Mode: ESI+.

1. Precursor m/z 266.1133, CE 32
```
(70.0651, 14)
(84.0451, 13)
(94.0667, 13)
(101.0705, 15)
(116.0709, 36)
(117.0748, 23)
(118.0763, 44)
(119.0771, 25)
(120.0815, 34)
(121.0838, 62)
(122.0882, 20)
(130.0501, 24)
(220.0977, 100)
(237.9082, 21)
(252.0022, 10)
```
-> Fragments with one fitting formula: 130.0501 C5H8NO3+, 120.0815 C8H10N+, 116.0709 C5H10NO2+, 101.0705 C4H9N2O+, 84.0451 C4H6NO+, 70.0651 C4H8N+. Often a marker: 120.0815 (phenylalanine immonium); isomers are possible. Elutes at 350 s.

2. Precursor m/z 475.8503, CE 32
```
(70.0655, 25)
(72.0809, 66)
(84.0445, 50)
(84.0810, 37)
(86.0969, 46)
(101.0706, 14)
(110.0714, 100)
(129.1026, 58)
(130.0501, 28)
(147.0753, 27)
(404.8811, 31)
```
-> Fragments with one fitting formula: 130.0501 C5H8NO3+, 129.1026 C6H13N2O+, 110.0714 C5H8N3+, 101.0706 C4H9N2O+, 86.0969 C5H12N+, 84.0810 C5H10N+, 84.0445 C4H6NO+, 72.0809 C4H10N+, 70.0655 C4H8N+. Often a marker: 110.0714 (histidine immonium), 86.0969 (leucine or isoleucine immonium), 84.0810 (lysine or pipecolate immonium); isomers are possible. Elutes at 346 s.

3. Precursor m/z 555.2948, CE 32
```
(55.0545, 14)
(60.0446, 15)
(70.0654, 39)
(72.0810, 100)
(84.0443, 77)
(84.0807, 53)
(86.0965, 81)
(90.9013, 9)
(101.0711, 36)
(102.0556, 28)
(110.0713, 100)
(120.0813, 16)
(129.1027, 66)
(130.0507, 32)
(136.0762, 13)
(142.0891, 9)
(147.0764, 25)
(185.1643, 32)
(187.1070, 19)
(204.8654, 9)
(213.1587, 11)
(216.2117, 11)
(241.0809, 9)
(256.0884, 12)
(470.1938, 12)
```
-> Fragments with one fitting formula: 147.0764 C5H11N2O3+, 136.0762 C8H10NO+, 129.1027 C6H13N2O+, 120.0813 C8H10N+, 110.0713 C5H8N3+, 102.0556 C4H8NO2+, 101.0711 C4H9N2O+, 86.0965 C5H12N+, 84.0807 C5H10N+, 84.0443 C4H6NO+, 72.0810 C4H10N+, 70.0654 C4H8N+, 60.0446 C2H6NO+, 55.0545 C4H7+. Often a marker: 120.0813 (phenylalanine immonium), 110.0713 (histidine immonium), 86.0965 (leucine or isoleucine immonium); isomers are possible. The spectrum may be mixed. Elutes at 346 s.

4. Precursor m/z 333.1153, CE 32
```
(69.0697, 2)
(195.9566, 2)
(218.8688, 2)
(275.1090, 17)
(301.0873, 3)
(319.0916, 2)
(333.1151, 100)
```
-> Best ion formula, uncertain: C12H22NaO9+. A better scan would help confirm this. Elutes at 350 s.

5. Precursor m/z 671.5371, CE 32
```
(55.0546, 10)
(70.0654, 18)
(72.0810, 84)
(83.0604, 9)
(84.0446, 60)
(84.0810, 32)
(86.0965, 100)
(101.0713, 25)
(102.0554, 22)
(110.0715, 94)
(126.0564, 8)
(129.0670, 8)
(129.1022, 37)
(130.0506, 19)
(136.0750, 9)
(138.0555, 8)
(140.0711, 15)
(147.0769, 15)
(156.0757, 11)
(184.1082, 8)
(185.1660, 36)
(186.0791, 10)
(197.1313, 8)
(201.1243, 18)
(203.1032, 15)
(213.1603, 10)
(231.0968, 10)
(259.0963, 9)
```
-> Fragments with one fitting formula: 147.0769 C5H11N2O3+, 140.0711 C7H10NO2+, 138.0555 C7H8NO2+, 130.0506 C5H8NO3+, 129.1022 C6H13N2O+, 110.0715 C5H8N3+, 102.0554 C4H8NO2+, 101.0713 C4H9N2O+, 86.0965 C5H12N+, 84.0810 C5H10N+, 84.0446 C4H6NO+, 83.0604 C4H7N2+, 72.0810 C4H10N+, 70.0654 C4H8N+, 55.0546 C4H7+. Often a marker: 110.0715 (histidine immonium), 86.0965 (leucine or isoleucine immonium), 84.0810 (lysine or pipecolate immonium); isomers are possible. Elutes at 346 s.

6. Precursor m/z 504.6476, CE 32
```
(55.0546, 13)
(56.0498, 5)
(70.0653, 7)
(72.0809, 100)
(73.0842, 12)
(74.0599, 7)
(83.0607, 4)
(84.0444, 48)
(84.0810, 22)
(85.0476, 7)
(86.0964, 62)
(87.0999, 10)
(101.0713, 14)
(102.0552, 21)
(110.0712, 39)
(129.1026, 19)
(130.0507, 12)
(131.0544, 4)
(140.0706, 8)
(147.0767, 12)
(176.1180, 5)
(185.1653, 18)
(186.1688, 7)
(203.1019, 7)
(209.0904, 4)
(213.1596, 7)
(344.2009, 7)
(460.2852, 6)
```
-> Fragments with one fitting formula: 147.0767 C5H11N2O3+, 140.0706 C7H10NO2+, 129.1026 C6H13N2O+, 110.0712 C5H8N3+, 102.0552 C4H8NO2+, 101.0713 C4H9N2O+, 86.0964 C5H12N+, 84.0810 C5H10N+, 84.0444 C4H6NO+, 74.0599 C3H8NO+, 72.0809 C4H10N+, 70.0653 C4H8N+, 56.0498 C3H6N+, 55.0546 C4H7+. Often a marker: 110.0712 (histidine immonium), 86.0964 (leucine or isoleucine immonium), 84.0810 (lysine or pipecolate immonium); isomers are possible. The spectrum may be mixed. Elutes at 346 s.

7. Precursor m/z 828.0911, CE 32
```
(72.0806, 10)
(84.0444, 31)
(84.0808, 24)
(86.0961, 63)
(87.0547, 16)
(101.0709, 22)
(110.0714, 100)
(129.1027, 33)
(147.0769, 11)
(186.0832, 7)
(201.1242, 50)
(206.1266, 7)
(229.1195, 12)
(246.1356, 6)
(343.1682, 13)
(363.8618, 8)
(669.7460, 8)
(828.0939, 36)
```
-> Fragments with one fitting formula: 147.0769 C5H11N2O3+, 129.1027 C6H13N2O+, 110.0714 C5H8N3+, 101.0709 C4H9N2O+, 86.0961 C5H12N+, 84.0808 C5H10N+, 84.0444 C4H6NO+, 72.0806 C4H10N+. Often a marker: 110.0714 (histidine immonium), 86.0961 (leucine or isoleucine immonium), 84.0808 (lysine or pipecolate immonium); isomers are possible. Elutes at 351 s.

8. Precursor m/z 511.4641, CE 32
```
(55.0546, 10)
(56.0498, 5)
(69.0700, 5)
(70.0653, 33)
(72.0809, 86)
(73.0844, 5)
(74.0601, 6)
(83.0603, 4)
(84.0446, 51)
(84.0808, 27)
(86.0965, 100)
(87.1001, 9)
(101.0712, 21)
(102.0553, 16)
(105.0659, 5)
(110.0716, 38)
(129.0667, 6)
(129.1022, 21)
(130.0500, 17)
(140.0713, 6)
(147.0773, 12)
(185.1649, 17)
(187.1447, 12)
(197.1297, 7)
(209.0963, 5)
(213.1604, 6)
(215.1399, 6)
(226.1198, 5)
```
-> Fragments with one fitting formula: 140.0713 C7H10NO2+, 130.0500 C5H8NO3+, 129.1022 C6H13N2O+, 110.0716 C5H8N3+, 102.0553 C4H8NO2+, 101.0712 C4H9N2O+, 86.0965 C5H12N+, 84.0808 C5H10N+, 84.0446 C4H6NO+, 74.0601 C3H8NO+, 72.0809 C4H10N+, 70.0653 C4H8N+, 55.0546 C4H7+. Often a marker: 110.0716 (histidine immonium), 86.0965 (leucine or isoleucine immonium), 84.0808 (lysine or pipecolate immonium); isomers are possible. The spectrum may be mixed. Elutes at 347 s.

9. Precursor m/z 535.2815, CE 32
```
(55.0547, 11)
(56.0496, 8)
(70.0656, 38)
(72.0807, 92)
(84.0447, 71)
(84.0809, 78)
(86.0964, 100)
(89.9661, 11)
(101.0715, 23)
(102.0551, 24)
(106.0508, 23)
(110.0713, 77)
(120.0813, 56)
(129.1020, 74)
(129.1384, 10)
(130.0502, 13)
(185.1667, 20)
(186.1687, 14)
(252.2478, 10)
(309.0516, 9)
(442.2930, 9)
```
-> Fragments with one fitting formula: 130.0502 C5H8NO3+, 129.1384 C7H17N2+, 129.1020 C6H13N2O+, 120.0813 C8H10N+, 110.0713 C5H8N3+, 102.0551 C4H8NO2+, 101.0715 C4H9N2O+, 86.0964 C5H12N+, 84.0809 C5H10N+, 84.0447 C4H6NO+, 72.0807 C4H10N+, 70.0656 C4H8N+, 56.0496 C3H6N+, 55.0547 C4H7+. Often a marker: 120.0813 (phenylalanine immonium), 110.0713 (histidine immonium), 86.0964 (leucine or isoleucine immonium); isomers are possible. The spectrum may be mixed. Elutes at 350 s.

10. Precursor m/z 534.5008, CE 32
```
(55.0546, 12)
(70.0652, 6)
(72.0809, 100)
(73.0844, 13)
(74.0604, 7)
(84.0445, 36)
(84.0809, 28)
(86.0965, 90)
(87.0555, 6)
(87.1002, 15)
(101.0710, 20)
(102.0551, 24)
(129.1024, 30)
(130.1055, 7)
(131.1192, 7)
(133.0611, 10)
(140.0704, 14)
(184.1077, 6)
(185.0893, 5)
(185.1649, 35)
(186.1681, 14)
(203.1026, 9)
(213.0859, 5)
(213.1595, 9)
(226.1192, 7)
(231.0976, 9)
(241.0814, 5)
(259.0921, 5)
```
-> Fragments with one fitting formula: 140.0704 C7H10NO2+, 129.1024 C6H13N2O+, 102.0551 C4H8NO2+, 101.0710 C4H9N2O+, 87.0555 C3H7N2O+, 86.0965 C5H12N+, 84.0809 C5H10N+, 84.0445 C4H6NO+, 74.0604 C3H8NO+, 72.0809 C4H10N+, 70.0652 C4H8N+, 55.0546 C4H7+. Often a marker: 86.0965 (leucine or isoleucine immonium), 84.0809 (lysine or pipecolate immonium), 84.0445 (glutamate or glutamine fragment); isomers are possible. The spectrum may be mixed. Elutes at 348 s.

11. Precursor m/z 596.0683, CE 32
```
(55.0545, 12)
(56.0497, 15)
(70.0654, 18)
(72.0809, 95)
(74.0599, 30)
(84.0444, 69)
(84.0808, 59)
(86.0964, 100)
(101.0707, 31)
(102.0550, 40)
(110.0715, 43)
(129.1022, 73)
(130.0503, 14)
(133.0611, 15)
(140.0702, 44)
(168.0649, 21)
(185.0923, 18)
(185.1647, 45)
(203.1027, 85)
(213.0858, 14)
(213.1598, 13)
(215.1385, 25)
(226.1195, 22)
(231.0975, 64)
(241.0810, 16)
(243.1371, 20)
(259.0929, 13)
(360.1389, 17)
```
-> Fragments with one fitting formula: 130.0503 C5H8NO3+, 129.1022 C6H13N2O+, 110.0715 C5H8N3+, 102.0550 C4H8NO2+, 101.0707 C4H9N2O+, 86.0964 C5H12N+, 84.0808 C5H10N+, 84.0444 C4H6NO+, 74.0599 C3H8NO+, 72.0809 C4H10N+, 70.0654 C4H8N+, 56.0497 C3H6N+, 55.0545 C4H7+. Often a marker: 110.0715 (histidine immonium), 86.0964 (leucine or isoleucine immonium), 84.0808 (lysine or pipecolate immonium); isomers are possible. The spectrum may be mixed. Elutes at 348 s.

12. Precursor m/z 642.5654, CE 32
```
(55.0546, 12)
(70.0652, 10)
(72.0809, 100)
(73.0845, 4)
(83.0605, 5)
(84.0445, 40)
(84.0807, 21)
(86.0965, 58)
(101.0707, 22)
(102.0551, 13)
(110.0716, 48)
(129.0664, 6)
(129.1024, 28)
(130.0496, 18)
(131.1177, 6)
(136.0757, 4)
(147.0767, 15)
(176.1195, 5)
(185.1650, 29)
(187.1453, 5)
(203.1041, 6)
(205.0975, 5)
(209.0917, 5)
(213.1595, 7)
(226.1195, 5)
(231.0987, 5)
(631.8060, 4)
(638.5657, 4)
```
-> Fragments with one fitting formula: 147.0767 C5H11N2O3+, 131.1177 C6H15N2O+, 130.0496 C5H8NO3+, 129.1024 C6H13N2O+, 129.0664 C5H9N2O2+, 110.0716 C5H8N3+, 102.0551 C4H8NO2+, 101.0707 C4H9N2O+, 86.0965 C5H12N+, 84.0807 C5H10N+, 84.0445 C4H6NO+, 83.0605 C4H7N2+, 72.0809 C4H10N+, 70.0652 C4H8N+, 55.0546 C4H7+. Often a marker: 110.0716 (histidine immonium), 86.0965 (leucine or isoleucine immonium), 84.0807 (lysine or pipecolate immonium); isomers are possible. The spectrum may be mixed. Elutes at 346 s.

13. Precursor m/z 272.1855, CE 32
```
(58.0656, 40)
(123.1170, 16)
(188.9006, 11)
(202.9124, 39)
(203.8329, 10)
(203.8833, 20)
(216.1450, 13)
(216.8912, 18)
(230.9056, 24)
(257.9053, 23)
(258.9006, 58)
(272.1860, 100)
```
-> The ion is C14H26NO4+. This ion alone may not settle the call. Much of the strong signal is not assigned to this ion. Elutes at 349 s.

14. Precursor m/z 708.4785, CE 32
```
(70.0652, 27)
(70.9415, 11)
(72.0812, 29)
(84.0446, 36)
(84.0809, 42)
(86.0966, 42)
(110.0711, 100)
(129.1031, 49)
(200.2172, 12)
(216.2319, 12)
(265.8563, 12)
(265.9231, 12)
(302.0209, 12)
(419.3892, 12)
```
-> Fragments with one fitting formula: 110.0711 C5H8N3+, 86.0966 C5H12N+, 84.0809 C5H10N+, 84.0446 C4H6NO+, 72.0812 C4H10N+, 70.0652 C4H8N+. Often a marker: 110.0711 (histidine immonium), 86.0966 (leucine or isoleucine immonium), 84.0809 (lysine or pipecolate immonium); isomers are possible. The spectrum may be mixed. Elutes at 348 s.

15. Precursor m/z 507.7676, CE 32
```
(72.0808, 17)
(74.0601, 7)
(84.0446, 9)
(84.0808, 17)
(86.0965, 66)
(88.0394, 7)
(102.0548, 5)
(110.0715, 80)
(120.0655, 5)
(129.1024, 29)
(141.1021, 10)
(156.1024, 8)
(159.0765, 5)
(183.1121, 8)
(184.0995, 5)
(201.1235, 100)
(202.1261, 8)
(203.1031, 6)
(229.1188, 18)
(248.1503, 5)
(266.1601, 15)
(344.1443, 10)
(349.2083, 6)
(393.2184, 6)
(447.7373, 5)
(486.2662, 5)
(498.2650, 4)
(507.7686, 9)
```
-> Fragments with one fitting formula: 159.0765 C6H11N2O3+, 156.1024 C8H14NO2+, 141.1021 C7H13N2O+, 129.1024 C6H13N2O+, 120.0655 C4H10NO3+, 110.0715 C5H8N3+, 102.0548 C4H8NO2+, 88.0394 C3H6NO2+, 86.0965 C5H12N+, 84.0808 C5H10N+, 84.0446 C4H6NO+, 74.0601 C3H8NO+, 72.0808 C4H10N+. Often a marker: 110.0715 (histidine immonium), 86.0965 (leucine or isoleucine immonium), 84.0808 (lysine or pipecolate immonium); isomers are possible. The spectrum may be mixed. Elutes at 348 s.

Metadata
Instrument: Thermo Q Exactive HF-X Orbitrap
Sample metadata: run type: pooled QC; material: Seminal plasma; chromatography: Reversed phase; Acquity UPLC HSS T3 C18 (100 x 2.1mm, 1.8um)
Dataset: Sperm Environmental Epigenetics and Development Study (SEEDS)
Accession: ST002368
